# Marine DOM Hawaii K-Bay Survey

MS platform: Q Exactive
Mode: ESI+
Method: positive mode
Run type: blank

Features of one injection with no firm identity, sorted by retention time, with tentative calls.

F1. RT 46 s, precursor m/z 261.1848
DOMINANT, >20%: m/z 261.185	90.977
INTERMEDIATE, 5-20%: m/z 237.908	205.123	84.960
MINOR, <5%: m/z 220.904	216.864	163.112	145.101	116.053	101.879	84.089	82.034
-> Best ion formula, uncertain: C17H25O2+. A better scan would help confirm this.

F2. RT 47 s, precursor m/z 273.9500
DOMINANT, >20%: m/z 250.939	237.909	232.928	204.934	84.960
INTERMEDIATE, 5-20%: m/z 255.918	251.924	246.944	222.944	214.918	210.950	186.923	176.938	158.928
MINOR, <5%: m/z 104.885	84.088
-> Reads as inorganic or metal-containing ion. Confidence 0.80.

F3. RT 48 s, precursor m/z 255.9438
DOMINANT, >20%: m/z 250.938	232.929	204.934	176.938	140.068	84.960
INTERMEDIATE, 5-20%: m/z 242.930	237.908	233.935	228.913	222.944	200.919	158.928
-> Reads as inorganic or metal-containing ion. Confidence 0.80.

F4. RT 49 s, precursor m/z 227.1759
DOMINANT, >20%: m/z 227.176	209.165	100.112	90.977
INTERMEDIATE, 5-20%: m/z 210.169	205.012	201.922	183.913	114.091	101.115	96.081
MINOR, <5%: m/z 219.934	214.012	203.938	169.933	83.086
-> Ion C12H23N2O2+, likely [M+H]+ of C12H22N2O2; structure open. A better scan would help confirm this. Confidence 0.79.
Peak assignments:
  m/z 96.081 C6H10N+ loss of C6H13NO2
  m/z 100.112 C6H14N+ loss of C6H9NO2
  m/z 114.091 C6H12NO+ loss of C6H11NO
  m/z 209.165 C12H21N2O+ loss of H2O
  m/z 227.176 C12H23N2O2+ precursor
Candidates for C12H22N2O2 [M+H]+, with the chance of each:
  1,8-diazacyclotetradecane-2,7-dione, O=C1CCCCC(=O)NCCCCCCN1: 35%
  something else: 65%

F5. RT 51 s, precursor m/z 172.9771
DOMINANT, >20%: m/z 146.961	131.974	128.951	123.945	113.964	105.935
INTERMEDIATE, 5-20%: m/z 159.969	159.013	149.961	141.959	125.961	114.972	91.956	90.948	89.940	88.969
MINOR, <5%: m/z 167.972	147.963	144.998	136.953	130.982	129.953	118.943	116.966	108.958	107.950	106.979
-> Reads as inorganic or metal-containing ion. Confidence 0.80.

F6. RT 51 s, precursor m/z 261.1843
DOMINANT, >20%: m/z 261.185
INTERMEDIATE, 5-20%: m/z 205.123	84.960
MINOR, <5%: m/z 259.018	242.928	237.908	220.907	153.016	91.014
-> Best ion formula, uncertain: C17H25O2+.

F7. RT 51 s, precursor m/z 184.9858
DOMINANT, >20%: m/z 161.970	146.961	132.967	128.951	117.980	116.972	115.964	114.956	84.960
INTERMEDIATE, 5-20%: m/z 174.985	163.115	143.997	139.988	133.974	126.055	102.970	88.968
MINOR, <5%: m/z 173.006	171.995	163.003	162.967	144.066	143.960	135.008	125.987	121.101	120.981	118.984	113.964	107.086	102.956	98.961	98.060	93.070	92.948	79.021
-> Reads as inorganic or metal-containing ion. Confidence 0.80.

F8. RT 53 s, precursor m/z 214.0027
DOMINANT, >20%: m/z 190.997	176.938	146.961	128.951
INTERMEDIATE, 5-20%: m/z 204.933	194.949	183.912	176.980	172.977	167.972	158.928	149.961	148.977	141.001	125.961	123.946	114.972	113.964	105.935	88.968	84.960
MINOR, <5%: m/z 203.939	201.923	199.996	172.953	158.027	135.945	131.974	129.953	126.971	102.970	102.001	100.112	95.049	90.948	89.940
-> Reads as inorganic or metal-containing ion. Confidence 0.80.

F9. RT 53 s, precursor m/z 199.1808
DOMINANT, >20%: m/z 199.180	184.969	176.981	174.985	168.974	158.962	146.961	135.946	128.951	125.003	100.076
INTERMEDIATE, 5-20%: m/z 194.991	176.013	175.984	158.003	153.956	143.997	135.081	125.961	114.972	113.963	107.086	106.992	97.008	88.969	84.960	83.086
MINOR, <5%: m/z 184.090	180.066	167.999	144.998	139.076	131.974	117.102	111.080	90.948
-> Best ion formula, uncertain: C11H23N2O+. This spectrum alone may not be enough to confirm it. Much of the strong signal is not assigned to this ion.

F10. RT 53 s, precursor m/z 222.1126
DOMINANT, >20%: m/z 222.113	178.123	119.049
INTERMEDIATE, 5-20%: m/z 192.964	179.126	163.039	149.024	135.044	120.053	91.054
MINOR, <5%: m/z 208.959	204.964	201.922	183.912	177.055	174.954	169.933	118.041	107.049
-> Best ion formula, uncertain: C12H16NO3+. Confidence 0.69.
Peak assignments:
  m/z 91.054 C7H7+ loss of C5H9NO3
  m/z 119.049 C8H7O+ loss of C4H9NO2
  m/z 135.044 C8H7O2+ loss of C4H9NO
  m/z 149.024 C8H5O3+ loss of C4H11N
  m/z 163.039 C9H7O3+ loss of C3H9N
  m/z 177.055 C10H9O3+ loss of C2H7N
  m/z 178.123 C11H16NO+ loss of CO2
  m/z 222.113 C12H16NO3+ precursor

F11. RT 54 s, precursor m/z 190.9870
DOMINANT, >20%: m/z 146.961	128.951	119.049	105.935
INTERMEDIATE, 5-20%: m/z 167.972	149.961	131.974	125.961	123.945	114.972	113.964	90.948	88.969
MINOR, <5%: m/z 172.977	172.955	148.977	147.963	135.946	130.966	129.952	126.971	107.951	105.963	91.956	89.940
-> Reads as inorganic or metal-containing ion. Confidence 0.80.

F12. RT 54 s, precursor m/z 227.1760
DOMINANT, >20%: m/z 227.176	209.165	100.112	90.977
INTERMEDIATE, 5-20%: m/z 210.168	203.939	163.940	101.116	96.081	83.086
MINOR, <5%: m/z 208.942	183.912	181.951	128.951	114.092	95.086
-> Ion C12H23N2O2+, likely [M+H]+ of C12H22N2O2; structure open. A better scan would help confirm this. Confidence 0.80.
Peak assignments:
  m/z 83.086 C6H11+ loss of C6H12N2O2
  m/z 96.081 C6H10N+ loss of C6H13NO2
  m/z 100.112 C6H14N+ loss of C6H9NO2
  m/z 209.165 C12H21N2O+ loss of H2O
  m/z 227.176 C12H23N2O2+ precursor
Candidates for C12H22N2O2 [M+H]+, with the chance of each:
  1,8-diazacyclotetradecane-2,7-dione, O=C1CCCCC(=O)NCCCCCCN1: 39%
  something else: 61%

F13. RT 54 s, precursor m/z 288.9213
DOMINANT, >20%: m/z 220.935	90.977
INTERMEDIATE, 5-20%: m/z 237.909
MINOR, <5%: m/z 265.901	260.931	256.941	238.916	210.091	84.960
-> Reads as inorganic or metal-containing ion. Confidence 0.80.

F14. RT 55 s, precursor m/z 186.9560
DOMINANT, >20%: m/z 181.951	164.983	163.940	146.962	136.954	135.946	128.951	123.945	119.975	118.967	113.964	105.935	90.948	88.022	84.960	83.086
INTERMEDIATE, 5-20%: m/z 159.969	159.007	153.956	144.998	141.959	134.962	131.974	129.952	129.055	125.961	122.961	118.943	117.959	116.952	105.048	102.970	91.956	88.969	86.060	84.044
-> Reads as inorganic or metal-containing ion. Confidence 0.80.

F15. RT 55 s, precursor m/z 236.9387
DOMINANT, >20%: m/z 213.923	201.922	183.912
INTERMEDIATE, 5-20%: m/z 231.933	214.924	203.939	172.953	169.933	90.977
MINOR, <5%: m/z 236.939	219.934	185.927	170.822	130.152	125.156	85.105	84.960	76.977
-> Reads as inorganic or metal-containing ion. Confidence 0.80.
